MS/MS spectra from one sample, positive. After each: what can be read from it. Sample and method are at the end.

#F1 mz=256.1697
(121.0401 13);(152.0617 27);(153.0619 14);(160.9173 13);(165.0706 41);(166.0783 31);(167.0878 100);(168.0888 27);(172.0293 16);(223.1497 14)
Composition C17H22NO+; not identified further. Some main peaks are unassigned, so the spectrum may be mixed. Observed at 4.1 min.

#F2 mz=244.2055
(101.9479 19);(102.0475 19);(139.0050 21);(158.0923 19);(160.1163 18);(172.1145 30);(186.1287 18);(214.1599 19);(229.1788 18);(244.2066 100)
Ion formula probably C17H26N+. Some main peaks are unassigned, so the spectrum may be mixed. Observed at 4.4 min.

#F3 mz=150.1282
(94.0773 5);(106.0669 5);(117.0601 4);(120.0806 23) C8H10N+ (C2H6 lost);(122.0914 4);(134.0962 48) C9H12N+ (CH4 lost);(135.1033 100);(136.1049 12);(139.0052 4);(150.1290 27) C10H16N+ (precursor)
Ion formula probably C10H16N+. Observed at 4.9 min.

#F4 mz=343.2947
(112.9941 15);(137.0948 12) C9H13O+;(177.0092 11);(183.1778 13);(184.1252 12);(219.0723 12);(240.2336 100) C15H30NO+;(241.2406 12);(242.2340 19);(332.0593 13)
Ion formula probably C19H39N2O3+. Observed at 5.1 min.

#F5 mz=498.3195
(104.1035 14);(125.0009 13) C2H6O4P+;(158.9605 12);(184.0735 100);(191.1801 13) C14H23+;(200.0337 17);(244.1783 13);(281.9361 15);(310.1368 14) C12H25NO6P+;(446.9106 16)
Ion formula probably C23H49NO8P+. Observed at 5.5 min.

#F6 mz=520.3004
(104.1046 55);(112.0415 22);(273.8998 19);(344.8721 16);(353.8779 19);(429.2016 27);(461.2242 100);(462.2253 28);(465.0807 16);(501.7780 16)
Ion formula probably C23H48NNaO8P+. Another ion of the same compound would help confirm this. Observed at 5.5 min.

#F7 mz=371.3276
(95.0854 11) C7H11+;(108.9620 12);(184.8786 12);(211.2032 24) C14H27O+;(231.1030 12);(249.0815 12);(260.2474 12);(268.2634 100) C17H34NO+;(269.2687 21);(270.2790 13) C17H36NO+
Ion formula probably C21H43N2O3+. Observed at 5.6 min.

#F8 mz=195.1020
(95.0471 13) C6H7O+;(121.0288 100) C7H5O2+ (C4H10O lost);(122.0280 16);(122.0473 14);(123.0432 13) C7H7O2+ (C4H8O lost);(123.0765 12);(136.9386 17);(139.0327 13);(149.0595 40) C9H9O2+ (C2H6O lost);(170.9584 13)
C11H15O3+; most likely C11H14O3 as [M+H]+. No structure assigned. Observed at 5.6 min.
Chance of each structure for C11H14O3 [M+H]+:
Butyl paraben, CCCCOC(=O)c1ccc(O)cc1 0.15
Butyl salicylate, CCCCOC(=O)c1ccccc1O 0.03
Isobutyl salicylate, CC(C)COC(=O)c1ccccc1O 0.03
other 0.79

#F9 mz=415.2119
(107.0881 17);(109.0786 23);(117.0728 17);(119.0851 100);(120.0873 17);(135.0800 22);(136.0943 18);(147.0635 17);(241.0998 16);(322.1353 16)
Ion formula probably C24H31O6+. Observed at 5.7 min.

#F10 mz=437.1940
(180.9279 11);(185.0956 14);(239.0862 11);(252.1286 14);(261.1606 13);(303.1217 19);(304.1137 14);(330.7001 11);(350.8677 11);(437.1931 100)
Ion formula probably C24H30NaO6+. Another ion of the same compound would help confirm this. Observed at 5.7 min.

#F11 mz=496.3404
(111.1149 12) C8H15+;(218.1122 12);(281.2841 13) C19H37O+;(324.3241 100) C21H42NO+;(325.3303 61);(342.3367 38) C21H44NO2+;(343.3289 20);(422.3058 23);(472.9856 13);(478.3351 18)
Ion formula probably C24H51NO7P+. Observed at 5.7 min.

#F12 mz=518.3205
(176.9930 78);(184.0748 17);(195.0043 23);(378.3215 13);(378.9295 13);(395.3164 32);(475.2800 100) C22H45NaO7P+ (C2H5N lost);(476.2723 17) C21H44NNaO7P+ (C3H6 lost);(476.3038 23);(518.3167 14) C24H50NNaO7P+ (precursor)
Ion formula probably C24H50NNaO7P+. Observed at 5.7 min.

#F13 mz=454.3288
(104.1068 100) C5H14NO+;(105.1056 20);(124.9978 13) C2H6O4P+;(184.0732 46);(185.0792 20);(239.0891 15);(264.0113 13);(279.1657 16);(427.0670 14);(454.3285 19) C22H49NO6P+ (precursor)
A weak lead: LPC O-14:0, C22H48NO6P, [M+H]+. Observed at 5.8 min.

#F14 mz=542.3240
(104.1063 23) C5H14NO+;(124.9977 12) C2H6O4P+;(145.0455 7);(184.0735 100);(185.0821 10) C9H13O4+;(200.9488 7);(351.2029 6);(417.2303 10);(451.4866 6);(542.3303 9)
A weak lead: LPC 20:5, C28H48NO7P, [M+H]+. Observed at 5.8 min.

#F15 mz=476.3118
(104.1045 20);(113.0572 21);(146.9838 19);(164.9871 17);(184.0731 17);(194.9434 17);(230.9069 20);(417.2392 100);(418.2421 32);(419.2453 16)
Ion formula probably C22H48NNaO6P+. This scan alone may not settle the call. Observed at 5.8 min.

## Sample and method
Source given for the study: Scleractinia
Instrument: maXis
Preparation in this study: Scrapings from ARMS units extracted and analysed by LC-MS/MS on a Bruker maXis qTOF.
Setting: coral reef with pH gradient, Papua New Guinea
Material: ARMS unit scrapings
Method: maXis qTOF LC-MS
Title: Papua New Guinea pH gradient ARMS
Tags: marine, coral, ARMS
